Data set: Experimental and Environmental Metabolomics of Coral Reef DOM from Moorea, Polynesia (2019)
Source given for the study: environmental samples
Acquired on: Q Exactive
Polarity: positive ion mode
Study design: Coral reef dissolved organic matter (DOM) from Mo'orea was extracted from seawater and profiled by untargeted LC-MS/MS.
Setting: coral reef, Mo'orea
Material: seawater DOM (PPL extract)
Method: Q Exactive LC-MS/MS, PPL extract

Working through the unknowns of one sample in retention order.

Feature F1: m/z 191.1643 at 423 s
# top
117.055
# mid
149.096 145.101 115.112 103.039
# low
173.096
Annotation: Tentative composition C10H23O3+. This ion alone may not settle the call. Some main peaks are unassigned, so the spectrum may be mixed.

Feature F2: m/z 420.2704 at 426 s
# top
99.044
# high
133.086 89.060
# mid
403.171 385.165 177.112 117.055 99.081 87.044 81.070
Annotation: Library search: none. No confident formula. By mass alone: 133.086 C6H13O3+, 117.055 C5H9O3+, 99.081 C6H11O+, 99.044 C5H7O2+, 89.060 C4H9O2+, 87.044 C4H7O2+, 81.070 C6H9+.

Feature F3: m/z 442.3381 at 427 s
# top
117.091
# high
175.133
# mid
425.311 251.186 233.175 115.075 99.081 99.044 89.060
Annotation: [M+NH4]+ of C21H44O8, probably PPG (7), CC(O)COC(C)COC(C)COC(C)COC(C)COC(C)COC(C)CO. Confidence 0.73.
Peak assignments: 89.060 = C4H9O2+ from *COC(C)CO; 99.044 = C5H7O2+; 99.081 = C6H11O+; 115.075 = C6H11O2+; 117.091 = C6H13O2+; 175.133 = C9H19O3+; 233.175 = C12H25O4+; 251.186 = C12H27O5+; 425.311 = C21H45O8+ (loss of NH3)
Chance of each structure for C21H44O8 [M+NH4]+: 0.73 PPG (7), CC(O)COC(C)COC(C)COC(C)COC(C)COC(C)COC(C)CO; 0.04 CC(O)COCC(C)OCC(C)OCC(C)OCC(C)OCC(C)OCC(C)O; 0.23 not listed

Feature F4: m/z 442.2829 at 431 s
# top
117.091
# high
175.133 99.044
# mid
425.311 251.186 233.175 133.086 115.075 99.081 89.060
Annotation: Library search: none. No confident formula. By mass alone: 133.086 C6H13O3+, 117.091 C6H13O2+, 115.075 C6H11O2+, 99.081 C6H11O+, 99.044 C5H7O2+, 89.060 C4H9O2+.

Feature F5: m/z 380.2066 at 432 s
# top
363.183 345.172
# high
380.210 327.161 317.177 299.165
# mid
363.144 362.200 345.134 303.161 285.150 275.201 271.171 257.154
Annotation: The ion is C20H30NO6+. A better scan would help confirm this.

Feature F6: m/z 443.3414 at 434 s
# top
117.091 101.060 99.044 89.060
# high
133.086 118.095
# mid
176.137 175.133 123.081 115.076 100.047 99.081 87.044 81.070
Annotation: [M+NH4]+ of C21H44O8; a weak lead is PPG (7), CC(O)COC(C)COC(C)COC(C)COC(C)COC(C)COC(C)CO or something close to it. Likely class: Organooxygen compounds. What was isolated is the M+1 isotope of that ion. Confidence 0.66.

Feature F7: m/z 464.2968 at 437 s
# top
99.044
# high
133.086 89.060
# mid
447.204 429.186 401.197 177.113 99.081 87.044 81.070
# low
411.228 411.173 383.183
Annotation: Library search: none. Tentative formulas, best first: C21H42N3O8+, score 0.14. By mass alone: 133.086 C6H13O3+, 99.081 C6H11O+, 99.044 C5H7O2+, 89.060 C4H9O2+, 87.044 C4H7O2+, 81.070 C6H9+.

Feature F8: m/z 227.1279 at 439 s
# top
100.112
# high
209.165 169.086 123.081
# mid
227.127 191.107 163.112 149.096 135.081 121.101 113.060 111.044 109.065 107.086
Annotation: Likely formula C12H18O4 ([M+H]+, ion C12H19O4+). Confidence 0.84.
Peak assignments: 107.086 = C8H11+; 109.065 = C7H9O+; 111.044 = C6H7O2+; 113.060 = C6H9O2+; 121.101 = C9H13+; 123.081 = C8H11O+; 135.081 = C9H11O+ (loss of C3H8O3); 149.096 = C10H13O+ (loss of C2H6O3); 163.112 = C11H15O+ (loss of CH2O2 + H2O); 169.086 = C9H13O3+ (loss of C3H6O); 191.107 = C12H15O2+ (loss of 2 H2O); 227.127 = precursor

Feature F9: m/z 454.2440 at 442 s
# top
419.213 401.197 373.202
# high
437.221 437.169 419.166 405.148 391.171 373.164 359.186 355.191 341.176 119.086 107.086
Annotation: The ion is C23H36NO8+. Confidence 0.99.
Peak assignments: 107.086 = C8H11+; 119.086 = C9H11+; 341.176 = C21H25O4+; 355.191 = C22H27O4+ (loss of CH9NO4); 359.186 = C21H27O5+ (loss of C2H9NO3); 373.202 = C22H29O5+ (loss of CH7NO3); 401.197 = C23H29O6+ (loss of 2 H2O + NH3)

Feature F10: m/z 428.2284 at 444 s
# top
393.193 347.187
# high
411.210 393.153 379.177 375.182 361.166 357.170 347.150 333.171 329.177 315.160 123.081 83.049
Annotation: Likely formula C21H30O8 ([M+NH4]+, ion C21H34NO8+). Confidence 0.96.
Peak assignments: 83.049 = C5H7O+; 123.081 = C8H11O+; 315.160 = C19H23O4+; 333.171 = C19H25O5+ (loss of C2H9NO3); 347.150 = C19H23O6+ (loss of C2H11NO2); 347.187 = C20H27O5+ (loss of CH7NO3); 357.170 = C21H25O5+ (loss of H9NO3); 361.166 = C20H25O6+ (loss of CH9NO2); 375.182 = C21H27O6+ (loss of 2 H2O + NH3)

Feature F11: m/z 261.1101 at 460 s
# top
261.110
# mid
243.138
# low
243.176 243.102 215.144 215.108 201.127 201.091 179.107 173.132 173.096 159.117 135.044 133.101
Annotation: Likely formula C13H18O4 ([M+Na]+, ion C13H18NaO4+). Confidence 0.81.
Peak assignments: 133.101 = C10H13+; 135.044 = C8H7O2+; 159.117 = C12H15+; 173.096 = C12H13O+ (loss of CH5NaO3); 179.107 = C11H15O2+ (loss of C2H3NaO2); 201.091 = C13H13O2+ (loss of H5NaO2); 261.110 = precursor

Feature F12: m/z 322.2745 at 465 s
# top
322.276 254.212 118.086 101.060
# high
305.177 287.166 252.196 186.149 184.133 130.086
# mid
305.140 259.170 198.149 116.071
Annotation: Likely formula C20H35NO2 ([M+H]+, ion C20H36NO2+). Confidence 0.81.
Peak assignments: 101.060 = C5H9O2+; 116.071 = C5H10NO2+; 118.086 = C5H12NO2+; 130.086 = C6H12NO2+; 184.133 = C10H18NO2+; 186.149 = C10H20NO2+; 198.149 = C11H20NO2+; 252.196 = C15H26NO2+ (loss of C5H10); 254.212 = C15H28NO2+ (loss of C5H8); 322.276 = precursor

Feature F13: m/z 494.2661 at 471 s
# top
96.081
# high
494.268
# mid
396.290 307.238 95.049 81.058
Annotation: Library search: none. Tentative formulas, best first: C28H36N3O5+, score 0.35. Precursor loses H3PO4 to 396.290. By mass alone: 96.081 C6H10N+, 95.049 C6H7O+.

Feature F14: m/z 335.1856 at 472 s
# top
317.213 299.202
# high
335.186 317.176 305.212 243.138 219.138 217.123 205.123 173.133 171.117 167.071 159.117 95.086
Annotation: The ion is C19H27O5+. A better scan would help confirm this. Confidence 0.97.
Peak assignments: 95.086 = C7H11+; 159.117 = C12H15+; 167.071 = C9H11O3+; 171.117 = C13H15+; 173.133 = C13H17+; 205.123 = C13H17O2+; 217.123 = C14H17O2+; 219.138 = C14H19O2+; 243.138 = C16H19O2+ (loss of C3H8O3); 317.176 = C19H25O4+ (loss of H2O); 335.186 = precursor

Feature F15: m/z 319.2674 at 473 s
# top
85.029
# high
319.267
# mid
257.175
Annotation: Tentative composition C17H36NO4+. What was isolated is the M+1 isotope of that ion. Confidence 0.53.

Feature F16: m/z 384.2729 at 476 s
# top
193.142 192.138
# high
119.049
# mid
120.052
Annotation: Tentative composition C24H35N2O2+. What was isolated is the M+1 isotope of that ion. Confidence 0.88.

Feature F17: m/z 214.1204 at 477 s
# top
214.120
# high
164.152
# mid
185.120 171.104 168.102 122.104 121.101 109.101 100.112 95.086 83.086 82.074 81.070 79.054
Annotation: Tentative composition C12H17NNaO+. A better scan would help confirm this.

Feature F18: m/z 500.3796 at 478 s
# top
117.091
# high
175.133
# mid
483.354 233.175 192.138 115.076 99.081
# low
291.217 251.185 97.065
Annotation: [M+NH4]+ of C24H50O9, probably PPG (8), CC(O)COC(C)COC(C)COC(C)COC(C)COC(C)COC(C)COC(C)CO. Likely class: Organooxygen compounds. Confidence 0.75.
Peak assignments: 97.065 = C6H9O+; 99.081 = C6H11O+; 115.076 = C6H11O2+; 117.091 = C6H13O2+; 175.133 = C9H19O3+; 192.138 = C12H18NO+; 233.175 = C12H25O4+; 251.185 = C12H27O5+; 483.354 = C24H51O9+ (loss of NH3)
Chance of each structure for C24H50O9 [M+NH4]+: 0.75 PPG (8), CC(O)COC(C)COC(C)COC(C)COC(C)COC(C)COC(C)COC(C)CO; 0.05 OCCCOCCCOCCCOCCCOCCCOCCCOCCCOCCCO; 0.04 CC(O)COC(C)COC(C)COC(C)COCC(C)OCC(C)OCC(C)OCC(C)O; 0.16 not listed

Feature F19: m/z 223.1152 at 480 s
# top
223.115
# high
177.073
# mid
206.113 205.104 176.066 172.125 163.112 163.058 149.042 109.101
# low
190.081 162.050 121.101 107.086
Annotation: Likely formula C13H18OS ([M+H]+, ion C13H19OS+). Confidence 0.82.
Peak assignments: 107.086 = C8H11+; 109.101 = C8H13+; 121.101 = C9H13+; 149.042 = C9H9S+ (loss of C4H10O); 163.058 = C10H11S+ (loss of C3H8O); 163.112 = C11H15O+ (loss of C2H4S); 172.125 = C13H16+•; 176.066 = C11H12S+•; 177.073 = C11H13S+ (loss of C2H6O); 205.104 = C13H17S+ (loss of H2O); 206.113 = C13H18S+•; 223.115 = precursor

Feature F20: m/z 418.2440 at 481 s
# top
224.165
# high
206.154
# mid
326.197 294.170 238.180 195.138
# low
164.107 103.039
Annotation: Tentative composition C20H36NO8+. Confidence 0.74.
Peak assignments: 103.039 = C4H7O3+; 164.107 = C10H14NO+; 195.138 = C12H19O2+; 206.154 = C13H20NO+; 224.165 = C13H22NO2+; 238.180 = C14H24NO2+; 326.197 = C17H28NO5+ (loss of C3H8O3)

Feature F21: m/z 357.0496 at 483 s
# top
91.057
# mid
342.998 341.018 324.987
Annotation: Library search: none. Tentative formulas, best first: C15H18ClN2O2S2+, score 0.16.

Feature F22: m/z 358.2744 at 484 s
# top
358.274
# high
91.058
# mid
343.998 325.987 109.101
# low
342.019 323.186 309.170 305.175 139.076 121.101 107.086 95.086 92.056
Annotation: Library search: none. No confident formula. By mass alone: 139.076 C8H11O2+, 121.101 C9H13+, 109.101 C8H13+, 107.086 C8H11+, 95.086 C7H11+.

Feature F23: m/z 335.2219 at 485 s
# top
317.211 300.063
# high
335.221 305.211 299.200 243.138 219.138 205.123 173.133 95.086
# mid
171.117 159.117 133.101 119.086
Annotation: Likely formula C20H30O4 ([M+H]+, ion C20H31O4+). Confidence 0.82.
Peak assignments: 95.086 = C7H11+; 119.086 = C9H11+; 133.101 = C10H13+; 159.117 = C12H15+; 171.117 = C13H15+; 173.133 = C13H17+; 205.123 = C13H17O2+; 219.138 = C14H19O2+; 299.200 = C20H27O2+ (loss of 2 H2O); 305.211 = C19H29O3+ (loss of CH2O); 317.211 = C20H29O3+ (loss of H2O); 335.221 = precursor

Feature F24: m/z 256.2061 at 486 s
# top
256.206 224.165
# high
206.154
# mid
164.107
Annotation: Tentative composition C18H26N+. May be an in-source fragment.

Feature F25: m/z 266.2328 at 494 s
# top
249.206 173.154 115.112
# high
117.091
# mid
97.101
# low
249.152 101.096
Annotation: [M+NH4]+ of C13H28O4, probably Tri(propylene glycol) butyl ether, CCCCOCC(C)OCC(C)OCC(C)O. Confidence 0.71.
Peak assignments: 97.101 = C7H13+; 101.096 = C6H13O+; 115.112 = C7H15O+ from *C(C)COCCCC; 117.091 = C6H13O2+ from *CC(C)OCC(C)O; 173.154 = C10H21O2+ from *C(C)COC(C)COCCCC; 249.206 = C13H29O4+ (loss of NH3)
Chance of each structure for C13H28O4 [M+NH4]+: 0.71 Tri(propylene glycol) butyl ether, CCCCOCC(C)OCC(C)OCC(C)O; 0.08 3-[3-(3-butoxypropoxy)propoxy]propan-1-ol, CCCCOCCCOCCCOCCCO; 0.21 not listed

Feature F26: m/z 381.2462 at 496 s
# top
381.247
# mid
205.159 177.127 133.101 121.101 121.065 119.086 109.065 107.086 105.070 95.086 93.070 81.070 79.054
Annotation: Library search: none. Tentative formulas, best first: C22H37O3S+, score 0.56. Under C22H37O3S+: peaks explained: 205.159 C14H21O+, 177.127 C12H17O+, 133.101 C10H13+, 121.101 C9H13+, 121.065 C8H9O+, 119.086 C9H11+, 109.065 C7H9O+, 107.086 C8H11+, 105.070 C8H9+, 95.086 C7H11+, 93.070 C7H9+, 81.070 C6H9+, 79.054 C6H7+.

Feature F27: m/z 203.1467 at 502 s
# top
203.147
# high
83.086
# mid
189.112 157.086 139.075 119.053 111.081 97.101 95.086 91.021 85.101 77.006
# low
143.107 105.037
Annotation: Likely formula C11H22OS ([M+H]+, ion C11H23OS+). Confidence 0.85.
Peak assignments: 77.006 = C2H5OS+; 83.086 = C6H11+; 85.101 = C6H13+; 91.021 = C3H7OS+; 95.086 = C7H11+; 97.101 = C7H13+; 105.037 = C4H9OS+ (loss of C7H14); 111.081 = C7H11O+ (loss of C4H12S); 119.053 = C5H11OS+ (loss of C6H12); 203.147 = precursor

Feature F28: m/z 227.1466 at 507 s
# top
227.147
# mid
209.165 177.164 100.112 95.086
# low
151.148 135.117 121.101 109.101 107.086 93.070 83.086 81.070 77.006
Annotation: The ion is C13H23OS+. A better scan would help confirm this.

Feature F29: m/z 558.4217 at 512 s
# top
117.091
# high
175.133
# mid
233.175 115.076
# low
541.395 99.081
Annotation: Tentatively PPG (9), CC(O)COC(C)COC(C)COC(C)COC(C)COC(C)COC(C)COC(C)COC(C)CO (C27H56O10, [M+NH4]+). Confidence 0.66.
Peak assignments: 99.081 = C6H11O+; 115.076 = C6H11O2+; 117.091 = C6H13O2+; 175.133 = C9H19O3+; 233.175 = C12H25O4+; 541.395 = C27H57O10+ (loss of NH3)
Chance of each structure for C27H56O10 [M+NH4]+: 0.66 PPG (9), CC(O)COC(C)COC(C)COC(C)COC(C)COC(C)COC(C)COC(C)COC(C)CO; 0.34 not listed
